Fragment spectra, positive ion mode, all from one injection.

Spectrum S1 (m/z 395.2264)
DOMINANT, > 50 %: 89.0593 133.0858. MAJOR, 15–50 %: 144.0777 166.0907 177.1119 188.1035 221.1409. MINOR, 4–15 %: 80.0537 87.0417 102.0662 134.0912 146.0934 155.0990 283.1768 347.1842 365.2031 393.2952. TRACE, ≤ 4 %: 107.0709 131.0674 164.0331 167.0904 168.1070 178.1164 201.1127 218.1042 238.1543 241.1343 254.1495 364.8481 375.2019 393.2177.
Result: Tentative composition C18H35O9+. This scan alone may not settle the call. Estimated probability 0.67. Elutes at 2.3 min.
Peak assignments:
  89.0593: C4H9O2+
  133.0858: C6H13O3+
  177.1119: C8H17O4+

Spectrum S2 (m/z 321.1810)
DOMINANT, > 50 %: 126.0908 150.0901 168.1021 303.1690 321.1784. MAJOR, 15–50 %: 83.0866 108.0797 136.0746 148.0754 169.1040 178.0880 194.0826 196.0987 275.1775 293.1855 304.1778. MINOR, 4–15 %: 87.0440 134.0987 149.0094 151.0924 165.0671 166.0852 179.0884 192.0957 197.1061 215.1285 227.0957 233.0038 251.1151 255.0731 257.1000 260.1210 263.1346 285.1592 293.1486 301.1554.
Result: Ion C17H25N2O4+, likely [M+H]+ of C17H24N2O4; structure open. Estimated probability 0.88. Elutes at 2.5 min.
Peak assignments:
  87.0440: C4H7O2+
  108.0797: C7H10N+
  126.0908: C7H12NO+ loss of C10H13NO3
  136.0746: C8H10NO+ loss of C9H15NO3
  148.0754: C9H10NO+ loss of C8H15NO3
  150.0901: C9H12NO+ loss of C8H13NO3
  166.0852: C9H12NO2+ loss of C8H13NO2
  168.1021: C9H14NO2+ loss of C8H11NO2
  285.1592: C17H21N2O2+ loss of 2 H2O
  293.1486: C15H21N2O4+ loss of C2H4
  293.1855: C16H25N2O3+ loss of CO
  303.1690: C17H23N2O3+ loss of H2O
  304.1778: C17H24N2O3+•
  321.1784: precursor

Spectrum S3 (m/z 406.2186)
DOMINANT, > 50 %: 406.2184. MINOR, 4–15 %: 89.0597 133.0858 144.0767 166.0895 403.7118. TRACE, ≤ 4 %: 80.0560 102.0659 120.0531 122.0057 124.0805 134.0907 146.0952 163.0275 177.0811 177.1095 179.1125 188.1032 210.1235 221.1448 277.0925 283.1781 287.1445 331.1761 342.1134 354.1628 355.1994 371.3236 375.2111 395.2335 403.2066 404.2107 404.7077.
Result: Small ions: 133.0858 C6H13O3+, 102.0659 C3H8N3O+, 89.0597 C4H9O2+. Often a marker: 133.0858 (polyethylene glycol unit), 89.0597 (polyethylene glycol unit); isomers are possible. Formula: undetermined. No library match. Elutes at 2.3 min.

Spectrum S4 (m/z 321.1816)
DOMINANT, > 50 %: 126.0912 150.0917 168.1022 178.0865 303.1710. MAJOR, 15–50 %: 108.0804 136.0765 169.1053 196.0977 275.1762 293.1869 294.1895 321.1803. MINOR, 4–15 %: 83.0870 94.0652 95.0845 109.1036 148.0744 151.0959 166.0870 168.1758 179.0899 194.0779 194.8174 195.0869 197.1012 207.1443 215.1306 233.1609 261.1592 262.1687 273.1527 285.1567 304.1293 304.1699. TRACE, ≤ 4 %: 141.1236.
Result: Ion C17H25N2O4+, likely [M+H]+ of C17H24N2O4; structure open. This scan alone may not settle the call. Estimated probability 0.88. Elutes at 2.5 min.
Peak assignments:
  94.0652: C6H8N+
  95.0845: C7H11+
  108.0804: C7H10N+
  126.0912: C7H12NO+ loss of C10H13NO3
  148.0744: C9H10NO+ loss of C8H15NO3
  150.0917: C9H12NO+ loss of C8H13NO3
  168.1022: C9H14NO2+ loss of C8H11NO2
  178.0865: C10H12NO2+ loss of C7H13NO2
  215.1306: C14H17NO+•
  261.1592: C15H21N2O2+ loss of C2H4O2
  321.1803: precursor

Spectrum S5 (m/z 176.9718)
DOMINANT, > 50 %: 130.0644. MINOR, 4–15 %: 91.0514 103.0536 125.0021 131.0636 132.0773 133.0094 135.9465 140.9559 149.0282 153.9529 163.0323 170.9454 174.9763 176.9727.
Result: Tentative composition CH7O6P2+. This scan alone may not settle the call. Much of the strong signal is not assigned to this ion. Elutes at 2.4 min.

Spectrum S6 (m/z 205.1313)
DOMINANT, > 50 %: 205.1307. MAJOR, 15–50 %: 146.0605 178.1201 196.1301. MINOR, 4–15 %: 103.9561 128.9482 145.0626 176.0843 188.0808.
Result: Composition C10H18N2NaO+; not identified further. This ion alone may not settle the call. Elutes at 2.5 min.

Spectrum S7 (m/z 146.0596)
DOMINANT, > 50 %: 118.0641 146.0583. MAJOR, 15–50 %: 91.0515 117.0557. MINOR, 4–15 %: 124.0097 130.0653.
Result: Composition C9H8NO+; not identified further. This scan alone may not settle the call. Estimated probability 0.92. Elutes at 2.4 min.
Peak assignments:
  118.0641: C8H8N+ loss of CO
  146.0583: precursor

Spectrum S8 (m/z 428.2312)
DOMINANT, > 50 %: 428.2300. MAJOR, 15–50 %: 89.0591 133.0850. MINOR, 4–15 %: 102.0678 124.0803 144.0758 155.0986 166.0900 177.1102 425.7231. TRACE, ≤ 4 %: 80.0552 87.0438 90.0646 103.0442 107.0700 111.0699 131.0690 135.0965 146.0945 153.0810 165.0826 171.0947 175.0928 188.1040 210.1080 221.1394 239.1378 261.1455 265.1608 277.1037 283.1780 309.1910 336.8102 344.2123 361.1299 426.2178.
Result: Small ions: 144.0758 C5H10N3O2+, 107.0700 C4H11O3+, 89.0591 C4H9O2+, 87.0438 C4H7O2+. Often a marker: 89.0591 (polyethylene glycol unit); isomers are possible. Formula: undetermined. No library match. Elutes at 2.4 min.

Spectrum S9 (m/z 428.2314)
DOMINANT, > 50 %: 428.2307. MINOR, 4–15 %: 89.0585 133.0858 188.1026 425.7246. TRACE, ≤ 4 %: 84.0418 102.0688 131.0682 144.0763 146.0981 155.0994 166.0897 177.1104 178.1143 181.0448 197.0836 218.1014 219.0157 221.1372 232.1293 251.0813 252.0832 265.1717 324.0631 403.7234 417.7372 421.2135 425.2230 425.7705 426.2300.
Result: Small ions: 144.0763 C5H10N3O2+, 133.0858 C6H13O3+. Often a marker: 133.0858 (polyethylene glycol unit); isomers are possible. Formula: undetermined. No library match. Elutes at 2.3 min.

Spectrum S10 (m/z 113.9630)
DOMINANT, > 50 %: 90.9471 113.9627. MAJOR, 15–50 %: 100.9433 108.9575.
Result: Reads as iron adduct ion (FeC2H4NO+). This scan alone may not settle the call. Estimated probability 0.94. Elutes at 2.4 min.

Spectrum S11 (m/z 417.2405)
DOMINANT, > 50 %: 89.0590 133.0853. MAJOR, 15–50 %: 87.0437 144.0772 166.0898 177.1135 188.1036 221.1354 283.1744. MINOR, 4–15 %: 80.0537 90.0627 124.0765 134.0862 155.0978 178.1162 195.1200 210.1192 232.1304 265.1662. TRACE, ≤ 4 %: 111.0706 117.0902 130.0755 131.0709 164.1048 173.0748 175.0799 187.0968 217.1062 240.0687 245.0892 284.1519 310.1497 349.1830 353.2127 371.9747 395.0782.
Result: Reads as magnesium adduct ion (MgC13H37N4O9+). Estimated probability 0.59. Elutes at 2.4 min.

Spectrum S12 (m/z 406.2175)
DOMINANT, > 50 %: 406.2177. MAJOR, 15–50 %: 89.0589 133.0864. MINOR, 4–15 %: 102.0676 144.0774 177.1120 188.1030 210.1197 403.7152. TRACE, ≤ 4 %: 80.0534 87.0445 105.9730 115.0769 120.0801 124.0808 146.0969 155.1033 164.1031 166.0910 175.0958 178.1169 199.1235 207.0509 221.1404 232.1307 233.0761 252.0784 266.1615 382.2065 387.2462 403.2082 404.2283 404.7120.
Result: Small ions: 89.0589 C4H9O2+, 87.0445 C4H7O2+. Often a marker: 89.0589 (polyethylene glycol unit); isomers are possible. Formula: undetermined. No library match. Elutes at 2.3 min.

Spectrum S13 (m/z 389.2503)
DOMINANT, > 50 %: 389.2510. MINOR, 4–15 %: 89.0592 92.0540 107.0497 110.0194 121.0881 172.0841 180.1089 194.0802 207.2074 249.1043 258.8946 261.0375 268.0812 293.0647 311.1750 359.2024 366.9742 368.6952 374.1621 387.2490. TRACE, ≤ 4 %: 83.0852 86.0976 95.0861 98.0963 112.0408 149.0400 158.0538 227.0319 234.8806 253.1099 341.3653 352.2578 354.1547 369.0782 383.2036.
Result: Small ions: 98.0963 C6H12N+, 89.0592 C4H9O2+, 83.0852 C6H11+. Often a marker: 89.0592 (polyethylene glycol unit); isomers are possible. Formula: undetermined. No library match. Elutes at 2.5 min.

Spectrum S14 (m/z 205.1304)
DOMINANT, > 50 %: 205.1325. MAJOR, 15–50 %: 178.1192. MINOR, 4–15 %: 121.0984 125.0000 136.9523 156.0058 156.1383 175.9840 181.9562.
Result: Neutral losses: HCN to 178.1192. Small ions: 156.1383 C9H18NO+. Formula: undetermined. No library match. Elutes at 2.3 min.

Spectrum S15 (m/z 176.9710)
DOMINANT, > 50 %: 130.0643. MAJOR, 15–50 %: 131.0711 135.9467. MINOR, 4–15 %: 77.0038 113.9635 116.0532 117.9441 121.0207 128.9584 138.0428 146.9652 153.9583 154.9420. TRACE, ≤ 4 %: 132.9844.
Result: Tentative composition CH7O6P2+. Much of the strong signal is not assigned to this ion. Elutes at 2.4 min.

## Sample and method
Organism: Homo sapiens
Acquired on: maXis
Sample metadata: method: RP C18 LC-MS/MS positive, maXis qTOF; material: feces (swab extract); extract: 90% ethanol
Title: AMG 500 antibiotics 09222016
